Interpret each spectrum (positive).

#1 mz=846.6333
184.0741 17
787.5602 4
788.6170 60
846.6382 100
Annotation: Tentative composition C48H90NNaO7P+. A better scan would help confirm this. Retention time: 7.3 min.

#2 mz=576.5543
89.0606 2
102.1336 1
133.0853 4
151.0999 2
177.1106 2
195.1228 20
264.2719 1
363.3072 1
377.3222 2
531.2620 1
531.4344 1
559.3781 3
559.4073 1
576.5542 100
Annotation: Tentative composition C34H74NO5+. A better scan would help confirm this. Retention time: 7.4 min.
Possible structures for C34H70O5 [M+NH4]+ (probability): CCCCCCCCCCCCCCCCCCCCCCCCCCOCCOCCOCCOCCO (in silico), p=10%; CCCCCCCCCCCCCOCCOCCOCCOCCOCCCCCCCCCCCCC, p=4%; not listed, p=86%
Fragment ions: 195.1228 C8H19O5+; 576.5542 C34H74NO5+ (precursor)

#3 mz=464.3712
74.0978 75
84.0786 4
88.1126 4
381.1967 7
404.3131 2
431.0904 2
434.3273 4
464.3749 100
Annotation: Tentative composition C28H50NO4+. A better scan would help confirm this. Retention time: 7.5 min.

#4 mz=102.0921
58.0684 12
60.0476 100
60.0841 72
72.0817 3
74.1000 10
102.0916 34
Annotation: Tentative composition C5H12NO+. Retention time: 7.5 min.

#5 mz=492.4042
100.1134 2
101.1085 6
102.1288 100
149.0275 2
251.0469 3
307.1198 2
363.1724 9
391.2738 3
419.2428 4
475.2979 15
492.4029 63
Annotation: Tentative composition C30H54NO4+. This spectrum alone may not be enough to confirm it. Retention time: 7.5 min.

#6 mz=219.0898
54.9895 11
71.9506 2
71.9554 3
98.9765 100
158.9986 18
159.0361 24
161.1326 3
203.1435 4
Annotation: Reads as metal adduct ion. Retention time: 7.5 min.

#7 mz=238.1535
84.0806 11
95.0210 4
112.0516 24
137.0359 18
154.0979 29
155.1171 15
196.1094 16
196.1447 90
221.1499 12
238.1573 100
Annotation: Tentative composition C12H20N3O2+. Retention time: 7.6 min.
Fragment ions: 84.0806 C5H10N+; 112.0516 C4H6N3O+; 137.0359 C6H5N2O2+; 154.0979 C7H12N3O+; 155.1171 C8H15N2O+; 196.1094 C9H14N3O2+; 196.1447 C10H18N3O+; 238.1573 C12H20N3O2+ (precursor)

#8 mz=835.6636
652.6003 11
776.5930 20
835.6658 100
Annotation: Lipid SM 42:2;O2 (C47H93N2O6P, [M+Na]+); chains and positions are not fixed. Retention time: 7.8 min.
Fragment ions: 776.5930 C44H84NNaO6P+; 835.6658 C47H93N2NaO6P+ (precursor)

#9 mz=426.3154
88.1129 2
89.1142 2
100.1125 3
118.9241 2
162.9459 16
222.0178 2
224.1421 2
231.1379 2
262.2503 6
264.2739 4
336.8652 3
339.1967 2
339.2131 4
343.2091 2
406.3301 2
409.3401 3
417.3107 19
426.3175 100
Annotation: Fragments with one fitting formula: 100.1125 C6H14N+, 88.1129 C5H14N+. Retention time: 7.8 min.

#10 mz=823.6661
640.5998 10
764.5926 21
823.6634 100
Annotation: Lipid SM 41:1;O2 (C46H93N2O6P, [M+Na]+); chains and positions are not fixed. Retention time: 7.9 min.
Fragment ions: 764.5926 C43H84NNaO6P+; 823.6634 C46H93N2NaO6P+ (precursor)

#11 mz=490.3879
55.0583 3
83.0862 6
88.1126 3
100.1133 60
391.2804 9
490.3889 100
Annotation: C30H52NO4+; most likely C30H51NO4 as [M+H]+. No structure assigned. Retention time: 8.0 min.
Fragment ions: 83.0862 C6H11+; 88.1126 C5H14N+; 100.1133 C6H14N+; 490.3889 C30H52NO4+ (precursor)

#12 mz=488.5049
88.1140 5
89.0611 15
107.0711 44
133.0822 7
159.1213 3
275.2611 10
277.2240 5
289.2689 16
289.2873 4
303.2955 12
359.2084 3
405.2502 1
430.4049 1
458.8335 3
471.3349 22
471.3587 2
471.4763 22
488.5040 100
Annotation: Tentative composition C30H66NO3+. A better scan would help confirm this. Retention time: 8.0 min.

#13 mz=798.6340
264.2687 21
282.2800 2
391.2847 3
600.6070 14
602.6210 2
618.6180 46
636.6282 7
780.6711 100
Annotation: Tentative composition C44H90NNaO7P+. This ion alone may not settle the call. Retention time: 8.1 min.

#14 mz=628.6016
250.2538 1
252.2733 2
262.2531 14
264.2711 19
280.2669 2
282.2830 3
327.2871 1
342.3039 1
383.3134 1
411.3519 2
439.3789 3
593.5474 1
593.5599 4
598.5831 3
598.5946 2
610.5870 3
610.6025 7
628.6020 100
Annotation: The ion is C42H78NO2+. A better scan would help confirm this. Retention time: 8.1 min.

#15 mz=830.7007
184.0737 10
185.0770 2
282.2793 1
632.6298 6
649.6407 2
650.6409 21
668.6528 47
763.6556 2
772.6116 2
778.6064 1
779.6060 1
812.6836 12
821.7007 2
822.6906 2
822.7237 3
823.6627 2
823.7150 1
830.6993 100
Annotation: Precursor loses C6H10O5 to 668.6528, C6H12O6 to 650.6409. Retention time: 8.1 min.

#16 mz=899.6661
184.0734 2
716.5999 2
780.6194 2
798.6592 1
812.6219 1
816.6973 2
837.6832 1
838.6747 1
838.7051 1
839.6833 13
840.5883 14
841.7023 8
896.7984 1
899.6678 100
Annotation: Tentative composition C52H94NNaO7P+. The selected precursor is its M+1 isotope peak. Retention time: 8.2 min.

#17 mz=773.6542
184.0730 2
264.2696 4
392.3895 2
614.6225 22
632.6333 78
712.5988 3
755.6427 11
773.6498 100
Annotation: A weak lead: PE-Cer 42:1;O2, C44H89N2O6P, [M+H]+. Retention time: 8.3 min.
Fragment ions: 264.2696 C18H34N+; 614.6225 C42H80NO+; 632.6333 C42H82NO2+; 712.5988 C42H83NO5P+; 755.6427 C44H88N2O5P+; 773.6498 C44H90N2O6P+ (precursor)

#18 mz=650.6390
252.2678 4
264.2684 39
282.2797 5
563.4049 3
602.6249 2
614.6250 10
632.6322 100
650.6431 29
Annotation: A weak lead: Cer 42:1;O2, C42H83NO3, [M+H]+. Retention time: 8.3 min.
Fragment ions: 264.2684 C18H34N+; 282.2797 C18H36NO+; 614.6250 C42H80NO+; 632.6322 C42H82NO2+; 650.6431 C42H84NO3+ (precursor)

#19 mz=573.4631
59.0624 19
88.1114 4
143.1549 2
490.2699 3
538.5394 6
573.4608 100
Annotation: Fragments with one fitting formula: 143.1549 C8H19N2+, 88.1114 C5H14N+. Retention time: 8.4 min.

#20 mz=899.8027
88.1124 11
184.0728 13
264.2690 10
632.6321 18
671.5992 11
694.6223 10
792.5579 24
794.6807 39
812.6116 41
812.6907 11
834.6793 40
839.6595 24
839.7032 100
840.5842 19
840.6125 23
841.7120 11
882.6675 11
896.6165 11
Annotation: Tentative composition C53H107N2O8+. Retention time: 8.4 min.

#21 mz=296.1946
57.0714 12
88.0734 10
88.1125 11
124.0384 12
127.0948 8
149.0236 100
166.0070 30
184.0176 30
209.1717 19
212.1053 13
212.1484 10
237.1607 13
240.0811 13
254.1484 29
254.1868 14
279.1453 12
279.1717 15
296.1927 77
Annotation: Precursor loses C3H6 to 254.1484. Fragments with one fitting formula: 88.1125 C5H14N+. Retention time: 8.4 min.

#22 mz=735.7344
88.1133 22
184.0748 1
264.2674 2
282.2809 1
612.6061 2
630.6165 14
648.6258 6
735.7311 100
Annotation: Candidate ion formulas, none certain: C47H95N2O3+ (67% of fragment height). Fragments with one fitting formula: 88.1133 C5H14N+. Retention time: 8.5 min.

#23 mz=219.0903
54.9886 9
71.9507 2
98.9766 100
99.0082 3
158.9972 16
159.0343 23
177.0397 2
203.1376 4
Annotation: Reads as metal adduct ion. Retention time: 8.5 min.

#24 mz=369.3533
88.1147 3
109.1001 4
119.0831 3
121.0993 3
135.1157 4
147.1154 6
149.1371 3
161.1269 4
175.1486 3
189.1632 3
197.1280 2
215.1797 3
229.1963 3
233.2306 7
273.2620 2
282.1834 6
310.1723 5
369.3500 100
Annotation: Tentative composition C27H45+. A better scan would help confirm this. Retention time: 8.5 min.

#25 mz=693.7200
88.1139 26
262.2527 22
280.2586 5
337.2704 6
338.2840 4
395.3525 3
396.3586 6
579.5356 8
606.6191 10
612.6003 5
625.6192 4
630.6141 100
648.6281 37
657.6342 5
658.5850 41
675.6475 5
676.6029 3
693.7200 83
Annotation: Reads as inorganic or metal-containing ion. A better scan would help confirm this. Retention time: 8.6 min.

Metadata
Organism or sample type: Homo sapiens
Study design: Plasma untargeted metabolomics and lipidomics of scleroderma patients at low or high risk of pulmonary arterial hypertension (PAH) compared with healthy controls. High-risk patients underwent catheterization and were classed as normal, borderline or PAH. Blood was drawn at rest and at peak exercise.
Treatment: peak exercise
Method: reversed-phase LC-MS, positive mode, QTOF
Material: plasma
Clinical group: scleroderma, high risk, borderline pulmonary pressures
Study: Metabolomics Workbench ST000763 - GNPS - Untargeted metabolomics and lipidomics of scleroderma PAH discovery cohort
